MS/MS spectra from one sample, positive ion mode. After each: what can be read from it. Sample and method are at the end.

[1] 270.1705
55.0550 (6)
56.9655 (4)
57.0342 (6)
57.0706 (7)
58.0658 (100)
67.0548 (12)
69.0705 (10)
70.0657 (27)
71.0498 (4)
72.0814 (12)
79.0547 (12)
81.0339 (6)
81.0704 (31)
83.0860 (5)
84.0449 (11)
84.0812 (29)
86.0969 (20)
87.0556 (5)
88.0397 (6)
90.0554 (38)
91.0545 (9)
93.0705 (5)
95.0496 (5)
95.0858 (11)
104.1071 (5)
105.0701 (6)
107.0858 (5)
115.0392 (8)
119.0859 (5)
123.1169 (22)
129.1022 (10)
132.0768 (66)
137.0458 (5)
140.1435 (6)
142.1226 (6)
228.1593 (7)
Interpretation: Low-mass fragments fit 140.1435 C9H18N+, 123.1169 C9H15+, 115.0392 C5H7O3+, 107.0858 C8H11+, 105.0701 C8H9+, 95.0858 C7H11+, 93.0705 C7H9+, 91.0545 C7H7+, 90.0554 C3H8NO2+, 88.0397 C3H6NO2+, 86.0969 C5H12N+, 84.0812 C5H10N+, 84.0449 C4H6NO+, 81.0704 C6H9+, 81.0339 C5H5O+, 79.0547 C6H7+, 72.0814 C4H10N+, 70.0657 C4H8N+, 69.0705 C5H9+, 67.0548 C5H7+, 58.0658 C3H8N+, 57.0706 C4H9+, 57.0342 C3H5O+, 55.0550 C4H7+. Often a marker: 86.0969 (leucine or isoleucine immonium), 84.0812 (lysine or pipecolate immonium), 70.0657 (proline immonium); isomers are possible. No confident formula. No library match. RT = 2.1 min

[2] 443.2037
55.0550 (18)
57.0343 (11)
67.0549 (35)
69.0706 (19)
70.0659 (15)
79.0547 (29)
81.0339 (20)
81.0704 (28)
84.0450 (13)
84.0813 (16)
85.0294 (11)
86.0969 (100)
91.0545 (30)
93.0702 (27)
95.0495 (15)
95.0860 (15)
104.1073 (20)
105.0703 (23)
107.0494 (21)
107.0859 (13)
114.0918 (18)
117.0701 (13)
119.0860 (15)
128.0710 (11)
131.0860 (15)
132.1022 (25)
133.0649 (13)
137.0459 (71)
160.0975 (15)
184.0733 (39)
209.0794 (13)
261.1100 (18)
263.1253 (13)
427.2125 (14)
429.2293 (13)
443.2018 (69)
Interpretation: Low-mass fragments fit 160.0975 C7H14NO3+, 132.1022 C6H14NO2+, 131.0860 C10H11+, 128.0710 C6H10NO2+, 119.0860 C9H11+, 117.0701 C9H9+, 114.0918 C6H12NO+, 107.0859 C8H11+, 107.0494 C7H7O+, 105.0703 C8H9+, 104.1073 C5H14NO+, 95.0860 C7H11+, 95.0495 C6H7O+, 93.0702 C7H9+, 91.0545 C7H7+, 86.0969 C5H12N+, 85.0294 C4H5O2+, 84.0813 C5H10N+, 84.0450 C4H6NO+, 81.0704 C6H9+, 81.0339 C5H5O+, 79.0547 C6H7+, 70.0659 C4H8N+, 69.0706 C5H9+, 67.0549 C5H7+, 57.0343 C3H5O+, 55.0550 C4H7+. Often a marker: 104.1073 (choline), 91.0545 (benzyl or tropylium), 84.0813 (lysine or pipecolate immonium); isomers are possible. No confident formula. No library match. RT = 2.5 min

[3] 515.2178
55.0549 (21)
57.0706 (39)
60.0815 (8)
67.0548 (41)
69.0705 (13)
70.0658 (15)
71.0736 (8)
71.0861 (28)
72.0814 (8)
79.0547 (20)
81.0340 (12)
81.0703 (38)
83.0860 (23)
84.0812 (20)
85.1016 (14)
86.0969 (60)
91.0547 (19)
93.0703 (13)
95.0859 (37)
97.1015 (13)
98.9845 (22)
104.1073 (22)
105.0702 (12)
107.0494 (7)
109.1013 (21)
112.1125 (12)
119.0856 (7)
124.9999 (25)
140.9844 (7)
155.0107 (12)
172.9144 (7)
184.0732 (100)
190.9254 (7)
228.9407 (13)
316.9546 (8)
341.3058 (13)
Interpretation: Low-mass fragments fit 119.0856 C9H11+, 112.1125 C7H14N+, 109.1013 C8H13+, 107.0494 C7H7O+, 105.0702 C8H9+, 104.1073 C5H14NO+, 97.1015 C7H13+, 95.0859 C7H11+, 93.0703 C7H9+, 91.0547 C7H7+, 86.0969 C5H12N+, 85.1016 C6H13+, 84.0812 C5H10N+, 83.0860 C6H11+, 81.0703 C6H9+, 81.0340 C5H5O+, 79.0547 C6H7+, 72.0814 C4H10N+, 71.0861 C5H11+, 70.0658 C4H8N+, 69.0705 C5H9+, 67.0548 C5H7+, 60.0815 C3H10N+, 57.0706 C4H9+, 55.0549 C4H7+. Often a marker: 104.1073 (choline), 91.0547 (benzyl or tropylium), 84.0812 (lysine or pipecolate immonium); isomers are possible. No confident formula. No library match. RT = 5.7 min

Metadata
Source: Mus musculus
Instrument: Q Exactive
Run details: treatment: carnitine; method: C8 column, positive mode, Q Exactive; extract: methanol-water (1:1); latitude and longitude as deposited: 35.19 N, 97.44 W; material: heart slices
Study: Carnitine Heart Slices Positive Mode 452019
